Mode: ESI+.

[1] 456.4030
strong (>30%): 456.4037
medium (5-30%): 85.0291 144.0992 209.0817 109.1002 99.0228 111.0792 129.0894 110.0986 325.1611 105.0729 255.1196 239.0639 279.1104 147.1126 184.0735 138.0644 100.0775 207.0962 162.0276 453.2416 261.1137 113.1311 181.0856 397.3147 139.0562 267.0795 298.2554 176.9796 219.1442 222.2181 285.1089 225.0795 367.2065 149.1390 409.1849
Composition C27H54NO4+; not identified further. This scan alone may not settle the call. Retention 554 s.

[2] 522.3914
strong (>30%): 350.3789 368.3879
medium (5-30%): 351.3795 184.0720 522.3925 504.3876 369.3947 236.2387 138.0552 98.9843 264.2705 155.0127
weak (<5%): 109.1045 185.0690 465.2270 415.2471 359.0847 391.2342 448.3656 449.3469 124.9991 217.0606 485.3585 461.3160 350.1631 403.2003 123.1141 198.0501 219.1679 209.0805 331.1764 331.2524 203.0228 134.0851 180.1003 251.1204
Assigned ions: 368.3879 C24H50NO+, 350.3789 C24H48N+, 184.0720 C5H15NO4P+. A weak lead: LPE O-22:1, C27H56NO6P, [M+H]+. Retention 557 s.

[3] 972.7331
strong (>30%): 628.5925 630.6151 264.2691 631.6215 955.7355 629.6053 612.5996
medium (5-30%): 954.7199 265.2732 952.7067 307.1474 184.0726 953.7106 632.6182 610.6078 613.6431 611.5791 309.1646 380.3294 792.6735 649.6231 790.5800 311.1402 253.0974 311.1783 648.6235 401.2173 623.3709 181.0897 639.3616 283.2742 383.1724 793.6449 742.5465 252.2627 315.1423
Losses from the precursor: H2O to 954.7199. Composition C54H102NO13+; not identified further. Retention 557 s.

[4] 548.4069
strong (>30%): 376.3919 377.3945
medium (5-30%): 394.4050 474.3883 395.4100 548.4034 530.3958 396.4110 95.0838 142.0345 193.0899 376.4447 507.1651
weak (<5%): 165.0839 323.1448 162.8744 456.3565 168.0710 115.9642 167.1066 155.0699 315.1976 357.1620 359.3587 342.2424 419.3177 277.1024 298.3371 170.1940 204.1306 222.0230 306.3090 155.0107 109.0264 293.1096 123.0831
Fragments: 530.3958 C29H57NO5P+, 456.3565 C26H51NO3P+, 394.4050 C26H52NO+, 376.3919 C26H50N+, 167.1066 C10H15O2+. A weak lead: LPE O-24:2, C29H58NO6P, [M+H]+. Retention 558 s.

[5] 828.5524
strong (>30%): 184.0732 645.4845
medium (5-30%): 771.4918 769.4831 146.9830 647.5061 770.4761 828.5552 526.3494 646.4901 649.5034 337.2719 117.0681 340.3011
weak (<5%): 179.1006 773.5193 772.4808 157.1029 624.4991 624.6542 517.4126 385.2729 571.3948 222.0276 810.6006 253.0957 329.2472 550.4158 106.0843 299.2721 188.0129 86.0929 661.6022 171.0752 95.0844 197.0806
C48H79NO8P+; most likely C48H78NO8P as [M+H]+. No structure assigned. Retention 561 s.

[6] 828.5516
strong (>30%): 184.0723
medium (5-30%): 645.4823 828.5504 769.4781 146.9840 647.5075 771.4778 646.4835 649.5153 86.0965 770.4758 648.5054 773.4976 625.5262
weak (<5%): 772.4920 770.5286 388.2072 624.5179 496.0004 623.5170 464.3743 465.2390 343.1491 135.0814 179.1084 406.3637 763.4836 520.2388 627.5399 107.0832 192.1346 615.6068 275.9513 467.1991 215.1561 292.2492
Losses from the precursor: C3H9N to 769.4781. Main product ions: 770.4758 C44H69NO8P+, 769.4781 C45H70O8P+, 645.4823 C36H70O7P+, 184.0723 C5H15NO4P+, 146.9840 C4H4O4P+, 86.0965 C5H12N+. C48H79NO8P+; most likely C48H78NO8P as [M+H]+. No structure assigned. Retention 562 s.

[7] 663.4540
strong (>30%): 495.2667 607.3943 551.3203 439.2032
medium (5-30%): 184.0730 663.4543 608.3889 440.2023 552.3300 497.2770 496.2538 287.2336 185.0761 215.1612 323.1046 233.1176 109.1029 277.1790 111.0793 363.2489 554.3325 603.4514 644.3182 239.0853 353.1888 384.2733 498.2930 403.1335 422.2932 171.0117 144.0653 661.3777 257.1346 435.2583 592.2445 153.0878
Tentatively Tris(2,4-di-tert-butylphenyl)phosphate, CC(C)(C)c1ccc(OP(=O)(Oc2ccc(C(C)(C)C)cc2C(C)(C)C)Oc2ccc(C(C)(C)C)cc2C(C)(C)C)c(C(C)(C)C)c1 or a related isomer (C42H63O4P, [M+H]+). Retention 563 s.

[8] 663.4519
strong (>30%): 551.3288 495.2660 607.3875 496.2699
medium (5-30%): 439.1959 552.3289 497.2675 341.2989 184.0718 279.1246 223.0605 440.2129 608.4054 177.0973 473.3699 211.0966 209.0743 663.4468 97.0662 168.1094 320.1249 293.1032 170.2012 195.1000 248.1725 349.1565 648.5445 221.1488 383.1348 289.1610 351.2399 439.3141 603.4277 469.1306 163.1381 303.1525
Losses from the precursor: C4H8 to 607.3875. Main product ions: 607.3875 C38H56O4P+, 551.3288 C34H48O4P+, 495.2660 C30H40O4P+. [M+H]+ of C42H63O4P; probably Tris(2,4-di-tert-butylphenyl)phosphate, CC(C)(C)c1ccc(OP(=O)(Oc2ccc(C(C)(C)C)cc2C(C)(C)C)Oc2ccc(C(C)(C)C)cc2C(C)(C)C)c(C(C)(C)C)c1 or a near isomer. Class: Organic phosphoric acids and derivatives. Retention 565 s.
Candidates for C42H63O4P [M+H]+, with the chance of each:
Tris(2,4-di-tert-butylphenyl)phosphate, CC(C)(C)c1ccc(OP(=O)(Oc2ccc(C(C)(C)C)cc2C(C)(C)C)Oc2ccc(C(C)(C)C)cc2C(C)(C)C)c(C(C)(C)C)c1 0.45
tris(2,6-ditert-butylphenyl) phosphate, CC(C)(C)c1cccc(C(C)(C)C)c1OP(=O)(Oc1c(C(C)(C)C)cccc1C(C)(C)C)Oc1c(C(C)(C)C)cccc1C(C)(C)C 0.05
tris(2,5-ditert-butylphenyl) phosphate, CC(C)(C)c1ccc(C(C)(C)C)c(OP(=O)(Oc2cc(C(C)(C)C)ccc2C(C)(C)C)Oc2cc(C(C)(C)C)ccc2C(C)(C)C)c1 0.04
other 0.46

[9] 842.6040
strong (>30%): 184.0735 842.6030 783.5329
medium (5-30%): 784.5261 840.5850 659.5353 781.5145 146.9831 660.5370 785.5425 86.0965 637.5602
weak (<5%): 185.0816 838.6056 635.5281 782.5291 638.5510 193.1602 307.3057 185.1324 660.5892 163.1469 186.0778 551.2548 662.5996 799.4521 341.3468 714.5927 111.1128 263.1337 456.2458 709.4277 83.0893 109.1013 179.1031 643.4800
Losses from the precursor: C3H9N to 783.5329. Assigned ions: 784.5261 C46H75NO7P+, 783.5329 C47H76O7P+, 184.0735 C5H15NO4P+, 146.9831 C4H4O4P+. A weak lead: PC 42:7, C50H86NO8P, [M+H-H2O]+. Retention 569 s.

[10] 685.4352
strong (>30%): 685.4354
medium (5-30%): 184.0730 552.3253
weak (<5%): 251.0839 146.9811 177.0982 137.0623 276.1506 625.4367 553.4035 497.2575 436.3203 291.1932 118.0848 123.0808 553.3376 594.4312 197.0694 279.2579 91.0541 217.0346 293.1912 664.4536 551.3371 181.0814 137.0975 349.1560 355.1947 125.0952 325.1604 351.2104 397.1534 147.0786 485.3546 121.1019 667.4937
Fragments with one fitting formula: 123.0808 C8H11O+, 91.0541 C7H7+. Possible markers: 91.0541 (benzyl or tropylium). Retention 569 s.

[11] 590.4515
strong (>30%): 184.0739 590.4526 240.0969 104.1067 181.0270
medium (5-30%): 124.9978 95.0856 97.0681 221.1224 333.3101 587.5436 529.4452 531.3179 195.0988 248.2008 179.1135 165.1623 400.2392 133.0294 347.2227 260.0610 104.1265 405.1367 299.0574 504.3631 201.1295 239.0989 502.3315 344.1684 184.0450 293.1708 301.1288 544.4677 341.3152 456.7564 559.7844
Fragments: 248.2008 C16H26NO+, 184.0739 C5H15NO4P+, 104.1067 C5H14NO+, 95.0856 C7H11+. A weak lead: LPC O-24:2, C32H64NO6P, [M+H]+. Retention 572 s.

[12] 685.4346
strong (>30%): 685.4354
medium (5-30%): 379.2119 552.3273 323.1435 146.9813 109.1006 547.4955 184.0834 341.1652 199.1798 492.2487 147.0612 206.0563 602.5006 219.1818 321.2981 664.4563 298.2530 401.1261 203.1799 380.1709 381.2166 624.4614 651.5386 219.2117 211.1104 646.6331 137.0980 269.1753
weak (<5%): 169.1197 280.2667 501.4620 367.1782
Tentative composition C42H63NaO4P+. This ion alone may not settle the call. Retention 574 s.

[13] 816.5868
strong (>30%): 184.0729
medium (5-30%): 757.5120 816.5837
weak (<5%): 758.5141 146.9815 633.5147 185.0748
Losses from the precursor: C3H9N to 757.5120. Tentative composition C46H84NNaO7P+. Class: Glycerophospholipids. Retention 575 s.

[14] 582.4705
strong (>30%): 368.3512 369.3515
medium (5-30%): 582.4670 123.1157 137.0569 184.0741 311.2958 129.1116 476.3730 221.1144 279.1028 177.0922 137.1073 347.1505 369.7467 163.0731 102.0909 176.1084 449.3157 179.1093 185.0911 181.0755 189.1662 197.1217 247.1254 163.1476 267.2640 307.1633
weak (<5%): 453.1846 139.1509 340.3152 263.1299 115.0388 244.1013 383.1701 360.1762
Tentative composition C34H64NO6+. This scan alone may not settle the call. Retention 575 s.

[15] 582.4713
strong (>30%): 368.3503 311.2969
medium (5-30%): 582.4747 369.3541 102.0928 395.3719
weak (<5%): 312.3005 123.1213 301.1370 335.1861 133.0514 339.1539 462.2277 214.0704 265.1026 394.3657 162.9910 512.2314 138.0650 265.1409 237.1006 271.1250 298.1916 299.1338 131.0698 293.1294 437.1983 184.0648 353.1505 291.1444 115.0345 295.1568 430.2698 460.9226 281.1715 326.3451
Tentative composition C34H64NO6+. Retention 577 s.

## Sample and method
Organism or sample type: Homo sapiens
Instrument: maXis
Clinical group: cystic fibrosis
Method: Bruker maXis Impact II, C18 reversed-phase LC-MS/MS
Material: sputum
Extract: ethyl acetate and methanol
Dataset: Longitudinal CF Sputum Samples
